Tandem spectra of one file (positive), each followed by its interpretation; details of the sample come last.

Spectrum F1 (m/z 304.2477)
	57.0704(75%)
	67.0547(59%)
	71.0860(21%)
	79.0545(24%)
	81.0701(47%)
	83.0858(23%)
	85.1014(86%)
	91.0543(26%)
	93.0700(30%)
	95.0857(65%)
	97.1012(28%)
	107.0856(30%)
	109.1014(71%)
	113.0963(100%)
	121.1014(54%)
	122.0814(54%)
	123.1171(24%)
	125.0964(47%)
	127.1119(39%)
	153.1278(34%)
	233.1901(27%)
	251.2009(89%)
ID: Ion formula probably C16H34NO4+. Confidence 0.81. Observed at 3.6 min.
Peaks:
57.0704 = C4H9+
67.0547 = C5H7+
71.0860 = C5H11+
79.0545 = C6H7+
81.0701 = C6H9+
83.0858 = C6H11+
85.1014 = C6H13+
91.0543 = C7H7+
93.0700 = C7H9+
95.0857 = C7H11+
97.1012 = C7H13+
107.0856 = C8H11+ (loss of C8H23NO4)
109.1014 = C8H13+ (loss of C8H21NO4)
113.0963 = C7H13O+ (loss of C9H21NO3)
121.1014 = C9H13+ (loss of C7H21NO4)
122.0814 = C4H12NO3+ (loss of C12H22O)
123.1171 = C9H15+ (loss of C7H19NO4)
125.0964 = C8H13O+ (loss of C8H21NO3)
127.1119 = C8H15O+ (loss of C8H19NO3)
153.1278 = C10H17O+ (loss of C6H17NO3)
233.1901 = C16H25O+ (loss of H9NO3)
251.2009 = C16H27O2+ (loss of 2 H2O + NH3)

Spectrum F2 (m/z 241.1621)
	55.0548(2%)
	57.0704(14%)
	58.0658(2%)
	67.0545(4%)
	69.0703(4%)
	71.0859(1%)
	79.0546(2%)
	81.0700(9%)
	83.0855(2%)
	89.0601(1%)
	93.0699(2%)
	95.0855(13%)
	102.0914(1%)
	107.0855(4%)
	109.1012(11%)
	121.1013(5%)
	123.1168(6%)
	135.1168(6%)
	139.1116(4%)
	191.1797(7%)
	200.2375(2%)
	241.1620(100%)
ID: Ion C14H25OS+, likely [M+H]+ of C14H24OS; structure open. Confidence 0.83. Observed at 3.6 min.
Peaks:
55.0548 = C4H7+ (loss of C10H18OS)
57.0704 = C4H9+ (loss of C10H16OS)
67.0545 = C5H7+ (loss of C9H18OS)
69.0703 = C5H9+ (loss of C9H16OS)
71.0859 = C5H11+ (loss of C9H14OS)
79.0546 = C6H7+ (loss of C8H18OS)
81.0700 = C6H9+ (loss of C8H16OS)
83.0855 = C6H11+ (loss of C8H14OS)
93.0699 = C7H9+ (loss of C7H16OS)
95.0855 = C7H11+ (loss of C7H14OS)
107.0855 = C8H11+ (loss of C6H14OS)
109.1012 = C8H13+ (loss of C6H12OS)
121.1013 = C9H13+ (loss of C5H12OS)
123.1168 = C9H15+ (loss of C5H10OS)
135.1168 = C10H15+ (loss of C4H10OS)
139.1116 = C9H15O+ (loss of C5H10S)
191.1797 = C14H23+ (loss of H2OS)
241.1620 = C14H25OS+ precursor

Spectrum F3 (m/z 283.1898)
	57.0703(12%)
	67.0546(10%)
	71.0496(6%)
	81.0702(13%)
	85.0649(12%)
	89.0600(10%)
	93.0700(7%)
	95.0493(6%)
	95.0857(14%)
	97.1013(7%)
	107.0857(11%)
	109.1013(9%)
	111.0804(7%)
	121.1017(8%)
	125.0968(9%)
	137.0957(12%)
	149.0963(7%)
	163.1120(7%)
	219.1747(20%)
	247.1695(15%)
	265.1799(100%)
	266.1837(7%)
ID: Tentatively the lipid FA 16:3;O2 (C16H26O4, [M+H]+). Confidence 0.74. Observed at 3.7 min.
Peaks:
57.0703 = C4H9+
67.0546 = C5H7+
71.0496 = C4H7O+
81.0702 = C6H9+
85.0649 = C5H9O+ (loss of C11H18O3)
93.0700 = C7H9+ (loss of C9H18O4)
95.0493 = C6H7O+ (loss of C10H20O3)
95.0857 = C7H11+ (loss of C9H16O4)
97.1013 = C7H13+ (loss of C9H14O4)
107.0857 = C8H11+ (loss of C8H16O4)
109.1013 = C8H13+ (loss of C8H14O4)
111.0804 = C7H11O+ (loss of C9H16O3)
121.1017 = C9H13+ (loss of C7H14O4)
125.0968 = C8H13O+ (loss of C8H14O3)
137.0957 = C9H13O+ (loss of C7H14O3)
149.0963 = C10H13O+ (loss of C6H14O3)
163.1120 = C11H15O+ (loss of C5H12O3)
219.1747 = C15H23O+ (loss of CH2O2 + H2O)
247.1695 = C16H23O2+ (loss of 2 H2O)
265.1799 = C16H25O3+ (loss of H2O)

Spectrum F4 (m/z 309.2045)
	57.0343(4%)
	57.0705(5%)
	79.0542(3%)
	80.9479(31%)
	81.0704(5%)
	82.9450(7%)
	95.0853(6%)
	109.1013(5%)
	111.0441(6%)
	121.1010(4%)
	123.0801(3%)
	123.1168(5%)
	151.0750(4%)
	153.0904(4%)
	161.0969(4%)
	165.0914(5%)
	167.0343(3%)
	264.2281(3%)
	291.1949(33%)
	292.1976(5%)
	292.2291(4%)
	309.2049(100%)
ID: Ion formula probably C18H29O4+. A better scan would help confirm this. Confidence 0.86. Observed at 3.7 min.
Peaks:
57.0343 = C3H5O+
57.0705 = C4H9+
79.0542 = C6H7+
81.0704 = C6H9+
95.0853 = C7H11+
109.1013 = C8H13+
111.0441 = C6H7O2+ (loss of C12H22O2)
121.1010 = C9H13+ (loss of C9H16O4)
123.0801 = C8H11O+ (loss of C10H18O3)
123.1168 = C9H15+ (loss of C9H14O4)
151.0750 = C9H11O2+ (loss of C9H18O2)
153.0904 = C9H13O2+ (loss of C9H16O2)
161.0969 = C11H13O+ (loss of C7H16O3)
165.0914 = C10H13O2+ (loss of C8H16O2)
167.0343 = C8H7O4+ (loss of C10H22)
291.1949 = C18H27O3+ (loss of H2O)
309.2049 = C18H29O4+ precursor

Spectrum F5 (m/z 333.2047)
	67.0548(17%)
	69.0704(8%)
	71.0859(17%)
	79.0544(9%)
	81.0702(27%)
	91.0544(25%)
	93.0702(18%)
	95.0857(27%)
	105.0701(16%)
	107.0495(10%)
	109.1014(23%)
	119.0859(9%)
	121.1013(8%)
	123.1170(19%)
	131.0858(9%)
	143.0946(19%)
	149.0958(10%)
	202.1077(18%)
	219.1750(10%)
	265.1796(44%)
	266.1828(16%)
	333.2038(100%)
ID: Fragments with one fitting formula: 131.0858 C10H11+, 123.1170 C9H15+, 121.1013 C9H13+, 119.0859 C9H11+, 109.1014 C8H13+, 107.0495 C7H7O+, 105.0701 C8H9+, 95.0857 C7H11+, 93.0702 C7H9+, 91.0544 C7H7+, 81.0702 C6H9+, 79.0544 C6H7+, 71.0859 C5H11+, 69.0704 C5H9+, 67.0548 C5H7+. Observed at 3.7 min.

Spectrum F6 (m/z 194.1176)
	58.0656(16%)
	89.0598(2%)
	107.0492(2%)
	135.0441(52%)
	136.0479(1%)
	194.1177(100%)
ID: Ion C11H16NO2+, likely [M]+ of C11H16NO2; structure open. Confidence 0.88. Observed at 3.7 min.
Candidates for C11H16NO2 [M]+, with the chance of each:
(4-carboxyphenyl)methyl-trimethylazanium, C[N+](C)(C)Cc1ccc(C(=O)O)cc1: 0.57
(3-carboxyphenyl)methyl-trimethylazanium, C[N+](C)(C)Cc1cccc(C(=O)O)c1: 0.06
something else: 0.37
Peaks:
58.0656 = C3H8N+ (loss of C8H8O2)
107.0492 = C7H7O+ (loss of C4H9NO)
135.0441 = C8H7O2+ (loss of C3H9N)
194.1177 = C11H16NO2+ precursor

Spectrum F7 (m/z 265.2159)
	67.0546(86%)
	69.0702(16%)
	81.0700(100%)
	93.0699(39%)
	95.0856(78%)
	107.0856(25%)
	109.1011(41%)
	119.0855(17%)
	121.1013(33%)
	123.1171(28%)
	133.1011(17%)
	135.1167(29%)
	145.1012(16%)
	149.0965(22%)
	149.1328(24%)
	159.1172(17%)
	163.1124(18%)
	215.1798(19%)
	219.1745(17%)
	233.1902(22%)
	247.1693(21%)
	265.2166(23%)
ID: Tentatively the lipid FA 16:3 methyl ester (C17H28O2, [M+H]+). Confidence 0.58. Observed at 3.8 min.
Peaks:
67.0546 = C5H7+ (loss of C12H22O2)
69.0702 = C5H9+ (loss of C12H20O2)
81.0700 = C6H9+ (loss of C11H20O2)
93.0699 = C7H9+ (loss of C10H20O2)
95.0856 = C7H11+ (loss of C10H18O2)
107.0856 = C8H11+ (loss of C9H18O2)
109.1011 = C8H13+ (loss of C9H16O2)
119.0855 = C9H11+ (loss of C8H18O2)
121.1013 = C9H13+ (loss of C8H16O2)
123.1171 = C9H15+ (loss of C8H14O2)
133.1011 = C10H13+ (loss of C7H16O2)
135.1167 = C10H15+ (loss of C7H14O2)
145.1012 = C11H13+ (loss of C6H16O2)
149.0965 = C10H13O+ (loss of C7H16O)
149.1328 = C11H17+ (loss of C6H12O2)
163.1124 = C11H15O+ (loss of C6H14O)
215.1798 = C16H23+ (loss of CH6O2)
219.1745 = C15H23O+ (loss of C2H6O)
233.1902 = C16H25O+ (loss of CH4O)
265.2166 = C17H29O2+ precursor

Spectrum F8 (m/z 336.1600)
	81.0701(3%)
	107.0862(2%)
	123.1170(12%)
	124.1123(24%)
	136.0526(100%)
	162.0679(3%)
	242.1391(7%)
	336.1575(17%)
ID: Tentative formulas, best first: C21H22NO3+ (score 0.84, explains 85%). Assuming C21H22NO3+: main product ions: 124.1123 C8H14N+, 123.1170 C9H15+. Observed at 3.8 min.

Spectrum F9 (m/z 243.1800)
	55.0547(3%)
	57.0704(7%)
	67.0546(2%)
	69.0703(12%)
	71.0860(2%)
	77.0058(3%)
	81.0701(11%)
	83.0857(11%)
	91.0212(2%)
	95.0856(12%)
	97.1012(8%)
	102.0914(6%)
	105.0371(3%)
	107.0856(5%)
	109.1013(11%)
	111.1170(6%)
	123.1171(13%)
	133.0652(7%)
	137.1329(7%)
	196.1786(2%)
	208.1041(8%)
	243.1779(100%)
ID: Fragments with one fitting formula: 137.1329 C10H17+, 71.0860 C5H11+, 69.0703 C5H9+, 67.0546 C5H7+, 57.0704 C4H9+, 55.0547 C4H7+. Observed at 3.8 min.

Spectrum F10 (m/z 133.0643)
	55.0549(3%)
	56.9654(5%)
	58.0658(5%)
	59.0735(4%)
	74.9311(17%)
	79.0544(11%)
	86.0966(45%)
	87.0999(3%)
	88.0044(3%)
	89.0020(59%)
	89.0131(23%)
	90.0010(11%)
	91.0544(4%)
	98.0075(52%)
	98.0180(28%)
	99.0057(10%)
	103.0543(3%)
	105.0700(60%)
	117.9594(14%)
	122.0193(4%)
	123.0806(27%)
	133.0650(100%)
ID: Losses from the precursor: CO to 105.0700. Fragments with one fitting formula: 105.0700 C8H9+, 91.0544 C7H7+, 86.0966 C5H12N+, 79.0544 C6H7+, 58.0658 C3H8N+. Observed at 3.8 min.

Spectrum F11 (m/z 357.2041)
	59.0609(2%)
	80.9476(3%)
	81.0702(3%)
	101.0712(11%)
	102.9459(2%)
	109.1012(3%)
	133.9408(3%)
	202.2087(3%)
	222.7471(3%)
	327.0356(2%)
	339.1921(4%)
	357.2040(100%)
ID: Ion formula probably C20H30NaO4+. A better scan would help confirm this. Observed at 3.8 min.

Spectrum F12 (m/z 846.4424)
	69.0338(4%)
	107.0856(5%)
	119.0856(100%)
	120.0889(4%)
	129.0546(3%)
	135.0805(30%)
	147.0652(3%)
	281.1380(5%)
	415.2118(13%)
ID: Ion formula probably C48H64NO12+. This ion alone may not settle the call. Confidence 0.71. Observed at 3.9 min.
Peaks:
69.0338 = C4H5O+
107.0856 = C8H11+
119.0856 = C9H11+
135.0805 = C9H11O+
281.1380 = C15H21O5+
415.2118 = C24H31O6+

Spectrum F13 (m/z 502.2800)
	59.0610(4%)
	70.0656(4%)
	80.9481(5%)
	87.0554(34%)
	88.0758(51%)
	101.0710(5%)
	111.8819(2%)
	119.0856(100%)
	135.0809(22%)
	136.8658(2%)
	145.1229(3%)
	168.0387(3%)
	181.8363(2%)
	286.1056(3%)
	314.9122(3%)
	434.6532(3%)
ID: Ion formula probably C25H44NO7S+. A better scan would help confirm this. Confidence 0.62. Observed at 3.9 min.
Peaks:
119.0856 = C9H11+
135.0809 = C9H11O+

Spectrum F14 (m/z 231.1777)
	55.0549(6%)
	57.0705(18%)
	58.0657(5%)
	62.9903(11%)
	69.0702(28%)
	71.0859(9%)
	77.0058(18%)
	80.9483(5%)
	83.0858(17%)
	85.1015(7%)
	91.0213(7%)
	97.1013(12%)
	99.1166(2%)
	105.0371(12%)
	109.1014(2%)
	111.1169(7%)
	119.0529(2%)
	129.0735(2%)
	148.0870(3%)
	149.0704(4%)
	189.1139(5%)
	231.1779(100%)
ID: Ion C13H27OS+, likely [M+H]+ of C13H26OS; structure open. Confidence 0.76. Observed at 3.9 min.
Candidates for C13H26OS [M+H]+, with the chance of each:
1-sulfinyltridecane, CCCCCCCCCCCCC=S=O: 0.11
something else: 0.89
Peaks:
55.0549 = C4H7+ (loss of C9H20OS)
57.0705 = C4H9+ (loss of C9H18OS)
62.9903 = CH3OS+ (loss of C12H24)
69.0702 = C5H9+ (loss of C8H18OS)
71.0859 = C5H11+ (loss of C8H16OS)
77.0058 = C2H5OS+ (loss of C11H22)
83.0858 = C6H11+ (loss of C7H16OS)
85.1015 = C6H13+ (loss of C7H14OS)
91.0213 = C3H7OS+ (loss of C10H20)
97.1013 = C7H13+ (loss of C6H14OS)
99.1166 = C7H15+ (loss of C6H12OS)
105.0371 = C4H9OS+ (loss of C9H18)
109.1014 = C8H13+ (loss of C5H14OS)
111.1169 = C8H15+ (loss of C5H12OS)
119.0529 = C5H11OS+ (loss of C8H16)
129.0735 = C7H13S+ (loss of C6H14O)
231.1779 = C13H27OS+ precursor

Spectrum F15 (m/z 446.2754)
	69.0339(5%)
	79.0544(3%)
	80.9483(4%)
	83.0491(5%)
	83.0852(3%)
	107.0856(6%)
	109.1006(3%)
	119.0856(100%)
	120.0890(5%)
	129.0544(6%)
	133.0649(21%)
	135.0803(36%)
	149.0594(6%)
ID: Ion formula probably C22H40NO8+. This ion alone may not settle the call. Confidence 0.70. Observed at 3.9 min.
Peaks:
69.0339 = C4H5O+
83.0491 = C5H7O+
107.0856 = C8H11+
119.0856 = C9H11+
129.0544 = C6H9O3+
133.0649 = C9H9O+
135.0803 = C9H11O+
149.0594 = C9H9O2+

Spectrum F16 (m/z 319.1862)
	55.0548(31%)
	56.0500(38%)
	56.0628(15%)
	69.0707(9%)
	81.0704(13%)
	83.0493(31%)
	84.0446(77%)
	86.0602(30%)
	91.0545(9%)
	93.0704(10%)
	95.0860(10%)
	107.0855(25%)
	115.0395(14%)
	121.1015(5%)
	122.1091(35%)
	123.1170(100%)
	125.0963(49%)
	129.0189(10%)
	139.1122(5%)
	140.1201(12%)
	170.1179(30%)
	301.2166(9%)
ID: Ion C14H27N2O6+, likely [M+NH4]+ of C14H23NO6; structure open. This ion alone may not settle the call. Confidence 0.85. Observed at 3.9 min.
Peaks:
55.0548 = C4H7+
56.0500 = C3H6N+
69.0707 = C5H9+
81.0704 = C6H9+
83.0493 = C5H7O+
84.0446 = C4H6NO+
86.0602 = C4H8NO+
91.0545 = C7H7+
93.0704 = C7H9+
95.0860 = C7H11+
107.0855 = C8H11+
115.0395 = C5H7O3+
121.1015 = C9H13+ (loss of C5H14N2O6)
123.1170 = C9H15+ (loss of C5H12N2O6)
125.0963 = C8H13O+ (loss of C6H14N2O5)
129.0189 = C5H5O4+ (loss of C9H22N2O2)
139.1122 = C9H15O+ (loss of C5H12N2O5)
170.1179 = C9H16NO2+ (loss of C5H11NO4)

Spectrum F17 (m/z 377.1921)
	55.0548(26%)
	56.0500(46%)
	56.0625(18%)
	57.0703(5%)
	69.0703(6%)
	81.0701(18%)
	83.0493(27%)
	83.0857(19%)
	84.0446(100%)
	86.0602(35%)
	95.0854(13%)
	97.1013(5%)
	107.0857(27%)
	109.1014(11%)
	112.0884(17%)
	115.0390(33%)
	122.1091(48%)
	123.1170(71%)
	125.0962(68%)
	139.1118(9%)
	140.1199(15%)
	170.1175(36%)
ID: Ion formula probably C19H30NaO6+. A better scan would help confirm this. Confidence 0.77. Observed at 3.9 min.
Peaks:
55.0548 = C4H7+
57.0703 = C4H9+
69.0703 = C5H9+
81.0701 = C6H9+
83.0493 = C5H7O+
83.0857 = C6H11+
95.0854 = C7H11+
97.1013 = C7H13+
107.0857 = C8H11+
109.1014 = C8H13+
115.0390 = C5H7O3+
123.1170 = C9H15+
125.0962 = C8H13O+
139.1118 = C9H15O+

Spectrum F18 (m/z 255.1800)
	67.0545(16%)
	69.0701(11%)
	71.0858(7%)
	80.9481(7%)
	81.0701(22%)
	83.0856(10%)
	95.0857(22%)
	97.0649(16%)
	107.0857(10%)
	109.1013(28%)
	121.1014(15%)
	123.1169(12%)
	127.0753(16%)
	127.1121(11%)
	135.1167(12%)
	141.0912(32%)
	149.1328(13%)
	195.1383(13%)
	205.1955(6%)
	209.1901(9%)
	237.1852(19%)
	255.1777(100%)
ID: Fragments with one fitting formula: 149.1328 C11H17+, 127.1121 C8H15O+, 71.0858 C5H11+, 67.0545 C5H7+. Observed at 4.0 min.

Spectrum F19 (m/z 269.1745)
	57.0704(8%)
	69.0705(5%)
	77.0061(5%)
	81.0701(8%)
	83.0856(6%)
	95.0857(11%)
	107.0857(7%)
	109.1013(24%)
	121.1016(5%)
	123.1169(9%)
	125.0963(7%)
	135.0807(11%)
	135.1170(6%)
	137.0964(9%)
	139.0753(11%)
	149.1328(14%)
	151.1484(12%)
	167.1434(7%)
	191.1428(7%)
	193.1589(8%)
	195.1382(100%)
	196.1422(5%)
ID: Ion C15H25O4+, likely [M+H]+ of C15H24O4; structure open. Confidence 0.90. Observed at 4.0 min.
Peaks:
57.0704 = C4H9+
69.0705 = C5H9+
81.0701 = C6H9+ (loss of C9H16O4)
83.0856 = C6H11+ (loss of C9H14O4)
95.0857 = C7H11+ (loss of C8H14O4)
107.0857 = C8H11+ (loss of C7H14O4)
109.1013 = C8H13+ (loss of C7H12O4)
121.1016 = C9H13+ (loss of C6H12O4)
123.1169 = C9H15+ (loss of C6H10O4)
125.0963 = C8H13O+ (loss of C7H12O3)
135.0807 = C9H11O+ (loss of C6H14O3)
135.1170 = C10H15+ (loss of C5H10O4)
137.0964 = C9H13O+ (loss of C6H12O3)
139.0753 = C8H11O2+ (loss of C7H14O2)
149.1328 = C11H17+ (loss of C4H8O4)
151.1484 = C11H19+ (loss of C4H6O4)
167.1434 = C11H19O+ (loss of C4H6O3)
191.1428 = C13H19O+ (loss of C2H6O3)
193.1589 = C13H21O+ (loss of C2H4O3)
195.1382 = C12H19O2+ (loss of C3H6O2)

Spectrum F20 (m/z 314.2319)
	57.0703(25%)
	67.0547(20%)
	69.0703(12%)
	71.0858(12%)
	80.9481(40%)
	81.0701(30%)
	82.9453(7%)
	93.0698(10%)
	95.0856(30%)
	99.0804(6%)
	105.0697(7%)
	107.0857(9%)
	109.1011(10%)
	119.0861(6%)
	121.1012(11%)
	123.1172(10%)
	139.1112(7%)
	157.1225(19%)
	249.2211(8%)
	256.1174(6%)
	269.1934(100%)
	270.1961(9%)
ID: Ion formula C17H32NO4+; adduct and structure open. A better scan would help confirm this. Confidence 0.91. Observed at 4.0 min.
Peaks:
57.0703 = C4H9+
67.0547 = C5H7+
69.0703 = C5H9+
71.0858 = C5H11+
81.0701 = C6H9+
93.0698 = C7H9+
95.0856 = C7H11+
99.0804 = C6H11O+
105.0697 = C8H9+
107.0857 = C8H11+
109.1011 = C8H13+
119.0861 = C9H11+ (loss of C8H21NO4)
121.1012 = C9H13+ (loss of C8H19NO4)
123.1172 = C9H15+ (loss of C8H17NO4)
139.1112 = C9H15O+ (loss of C8H17NO3)
157.1225 = C9H17O2+ (loss of C8H15NO2)

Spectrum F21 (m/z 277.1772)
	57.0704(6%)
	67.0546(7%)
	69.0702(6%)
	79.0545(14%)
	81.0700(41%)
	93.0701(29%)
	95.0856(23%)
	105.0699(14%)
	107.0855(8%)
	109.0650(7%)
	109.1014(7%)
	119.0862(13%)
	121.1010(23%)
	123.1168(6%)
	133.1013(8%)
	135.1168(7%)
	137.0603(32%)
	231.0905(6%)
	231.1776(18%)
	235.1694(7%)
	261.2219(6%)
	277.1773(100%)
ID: Fragments with one fitting formula: 135.1168 C10H15+, 123.1168 C9H15+, 121.1010 C9H13+, 109.1014 C8H13+, 107.0855 C8H11+, 95.0856 C7H11+, 93.0701 C7H9+, 81.0700 C6H9+, 79.0545 C6H7+, 69.0702 C5H9+, 67.0546 C5H7+, 57.0704 C4H9+. Observed at 4.0 min.

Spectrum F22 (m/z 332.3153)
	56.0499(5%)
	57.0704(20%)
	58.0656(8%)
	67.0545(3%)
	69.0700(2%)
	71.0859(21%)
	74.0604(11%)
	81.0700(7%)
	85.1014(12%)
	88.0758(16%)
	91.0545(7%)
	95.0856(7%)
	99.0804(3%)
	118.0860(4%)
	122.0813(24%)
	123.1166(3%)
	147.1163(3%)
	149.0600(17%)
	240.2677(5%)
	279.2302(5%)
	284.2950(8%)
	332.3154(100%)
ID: Ion formula probably C19H42NO3+. A better scan would help confirm this. Confidence 0.51. Observed at 4.0 min.
Peaks:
56.0499 = C3H6N+
57.0704 = C4H9+
58.0656 = C3H8N+
67.0545 = C5H7+
69.0700 = C5H9+
71.0859 = C5H11+
74.0604 = C3H8NO+
81.0700 = C6H9+
85.1014 = C6H13+
88.0758 = C4H10NO+
91.0545 = C7H7+
95.0856 = C7H11+
99.0804 = C6H11O+
118.0860 = C5H12NO2+
122.0813 = C4H12NO3+
123.1166 = C9H15+
147.1163 = C11H15+ (loss of C8H27NO3)
240.2677 = C16H34N+ (loss of C3H8O3)
284.2950 = C18H38NO+ (loss of CH4O2)
332.3154 = C19H42NO3+ precursor

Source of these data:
Source given for the study: environmental samples
Acquired on: Q Exactive
Preparation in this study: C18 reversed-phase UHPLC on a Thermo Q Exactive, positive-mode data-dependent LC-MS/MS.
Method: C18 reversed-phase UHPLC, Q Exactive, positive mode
Project: EMP 500 Metabolomics
MassIVE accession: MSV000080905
